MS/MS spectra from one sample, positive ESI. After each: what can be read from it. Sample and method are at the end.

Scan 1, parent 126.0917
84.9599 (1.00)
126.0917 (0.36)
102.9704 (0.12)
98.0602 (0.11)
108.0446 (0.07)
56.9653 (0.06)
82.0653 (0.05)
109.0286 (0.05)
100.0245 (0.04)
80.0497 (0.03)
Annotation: The ion is C7H12NO+. Possibly formed in the source. Much of the strong signal is not assigned to this ion. Observed at 41 s.

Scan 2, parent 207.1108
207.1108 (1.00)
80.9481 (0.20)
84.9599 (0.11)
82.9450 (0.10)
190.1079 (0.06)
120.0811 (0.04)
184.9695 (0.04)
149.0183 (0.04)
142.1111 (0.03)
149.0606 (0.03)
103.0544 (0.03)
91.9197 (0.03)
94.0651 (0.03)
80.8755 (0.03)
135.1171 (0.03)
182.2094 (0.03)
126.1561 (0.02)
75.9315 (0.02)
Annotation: Reads as inorganic or metal-containing ion. A better scan would help confirm this. Estimated probability 0.78. Observed at 41 s.

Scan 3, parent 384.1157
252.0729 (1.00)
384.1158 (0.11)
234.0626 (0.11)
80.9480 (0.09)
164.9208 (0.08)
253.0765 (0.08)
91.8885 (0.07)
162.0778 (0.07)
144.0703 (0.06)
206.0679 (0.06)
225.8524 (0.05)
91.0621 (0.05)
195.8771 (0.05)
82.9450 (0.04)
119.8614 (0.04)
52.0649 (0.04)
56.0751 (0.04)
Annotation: [M+H]+ of C14H17N5O8, probably S-N6-succinyladenosine, O=C(O)CC(Nc1ncnc2c1ncn2C1OC(CO)C(O)C1O)C(=O)O. A better scan would help confirm this. Estimated probability 0.86. Observed at 42 s.
Possible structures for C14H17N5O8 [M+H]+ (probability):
  86% S-N6-succinyladenosine, O=C(O)CC(Nc1ncnc2c1ncn2C1OC(CO)C(O)C1O)C(=O)O
  14% something else
Annotated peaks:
  384.1158 = precursor
  252.0729 = C9H10N5O4+ (*n1cnc2c(NC(CC(=O)O)C(=O)O)ncnc21)
  234.0626 = C9H8N5O3+
  206.0679 = C8H8N5O2+
  162.0778 = C7H8N5+

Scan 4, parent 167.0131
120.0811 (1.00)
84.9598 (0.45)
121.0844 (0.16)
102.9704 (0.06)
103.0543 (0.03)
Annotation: Likely calcium adduct ion: CaC5H7N2O2+. A better scan would help confirm this. Estimated probability 0.84. Observed at 42 s.

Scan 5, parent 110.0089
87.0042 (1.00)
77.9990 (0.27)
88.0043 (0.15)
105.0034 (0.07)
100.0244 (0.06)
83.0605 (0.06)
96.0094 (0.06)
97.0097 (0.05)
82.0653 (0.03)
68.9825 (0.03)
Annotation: Likely magnesium adduct ion: MgC3H4NO2+. Estimated probability 0.94. Observed at 41 s.

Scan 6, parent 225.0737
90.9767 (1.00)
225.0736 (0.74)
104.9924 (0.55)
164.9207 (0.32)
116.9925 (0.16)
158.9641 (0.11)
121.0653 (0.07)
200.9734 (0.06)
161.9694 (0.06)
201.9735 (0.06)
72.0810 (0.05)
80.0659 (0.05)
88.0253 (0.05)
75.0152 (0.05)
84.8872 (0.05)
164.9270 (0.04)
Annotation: The ion is C9H14NaO5+. This ion alone may not settle the call. Much of the strong signal is not assigned to this ion. Observed at 39 s.

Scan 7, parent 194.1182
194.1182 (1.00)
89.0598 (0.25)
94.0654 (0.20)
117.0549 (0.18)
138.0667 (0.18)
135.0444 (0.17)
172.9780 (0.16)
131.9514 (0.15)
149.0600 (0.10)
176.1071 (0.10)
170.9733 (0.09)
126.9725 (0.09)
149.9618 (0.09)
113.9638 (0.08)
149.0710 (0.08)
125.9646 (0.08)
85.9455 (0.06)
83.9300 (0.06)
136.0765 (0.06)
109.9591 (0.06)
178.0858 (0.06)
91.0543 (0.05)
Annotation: Ion formula probably C11H16NO2+. Observed at 40 s.

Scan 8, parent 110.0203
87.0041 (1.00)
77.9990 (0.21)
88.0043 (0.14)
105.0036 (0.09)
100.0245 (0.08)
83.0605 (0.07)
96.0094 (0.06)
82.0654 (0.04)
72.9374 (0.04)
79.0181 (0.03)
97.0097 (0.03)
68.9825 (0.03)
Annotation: Likely magnesium adduct ion: MgC2H4N3O+. Estimated probability 0.91. Observed at 41 s.

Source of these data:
Sample origin: Homo sapiens
MS platform: Q Exactive
Study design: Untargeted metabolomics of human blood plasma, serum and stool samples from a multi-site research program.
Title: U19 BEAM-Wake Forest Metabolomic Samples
